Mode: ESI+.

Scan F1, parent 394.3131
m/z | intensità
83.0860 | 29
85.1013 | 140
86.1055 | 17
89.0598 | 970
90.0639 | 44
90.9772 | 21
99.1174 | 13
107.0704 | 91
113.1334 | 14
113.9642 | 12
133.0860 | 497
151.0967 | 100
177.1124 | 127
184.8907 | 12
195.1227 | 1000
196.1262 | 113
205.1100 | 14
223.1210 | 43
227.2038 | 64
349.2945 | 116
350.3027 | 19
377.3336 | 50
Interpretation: Unknown. tR 334 s.

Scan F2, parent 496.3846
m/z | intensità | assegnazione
85.1012 | 196 | C6H13+
89.0598 | 1000 | C4H9O2+
90.0634 | 21 | 
91.9293 | 25 | 
107.0717 | 26 | 
113.1447 | 23 | 
117.0559 | 28 | 
117.0917 | 22 | 
133.0859 | 646 | C6H13O3+
134.0895 | 23 | 
177.1122 | 209 | C8H17O4+
195.1245 | 33 | 
205.1091 | 42 | 
225.8141 | 22 | 
257.2521 | 26 | 
283.1745 | 308 | C12H27O7+
284.1819 | 32 | 
286.2940 | 24 | 
311.1747 | 29 | 
447.3508 | 23 | 
451.3656 | 163 | C24H51O7+ (loss of CH3NO)
452.3727 | 33 | 
Interpretation: Ion C25H54NO8+, likely [M+NH4]+ of C25H50O8; structure open. Class: Carboxylic acids and derivatives. tR 338 s.
Ranked candidates for C25H50O8 [M+NH4]+: CCCCCCCCCCCCOCCOCCOCCOCCOCCOCCOC=O (in silico) (16%) | other (84%)

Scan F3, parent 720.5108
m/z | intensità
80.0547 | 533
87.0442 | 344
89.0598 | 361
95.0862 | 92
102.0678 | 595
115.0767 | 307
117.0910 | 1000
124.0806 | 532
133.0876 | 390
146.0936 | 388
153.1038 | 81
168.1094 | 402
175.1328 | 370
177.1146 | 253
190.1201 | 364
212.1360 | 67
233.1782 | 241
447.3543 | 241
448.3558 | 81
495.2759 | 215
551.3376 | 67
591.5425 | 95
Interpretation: No annotation. tR 356 s.

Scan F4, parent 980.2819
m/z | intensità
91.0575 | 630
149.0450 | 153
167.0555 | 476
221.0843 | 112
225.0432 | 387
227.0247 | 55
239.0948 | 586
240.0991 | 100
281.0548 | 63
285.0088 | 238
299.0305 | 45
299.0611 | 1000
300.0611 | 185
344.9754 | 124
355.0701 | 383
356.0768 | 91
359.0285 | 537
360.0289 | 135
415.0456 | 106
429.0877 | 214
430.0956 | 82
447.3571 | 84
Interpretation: Likely siloxane background ion. tR 414 s.

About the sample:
Source: Zea mays
MS platform: Q-Exactive
Preparation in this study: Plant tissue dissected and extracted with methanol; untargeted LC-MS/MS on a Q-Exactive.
Treatment: untreated control
Extract: methanol
Material: corn plant tissue
Project: Corn-Bacillus Interaction V
Tags: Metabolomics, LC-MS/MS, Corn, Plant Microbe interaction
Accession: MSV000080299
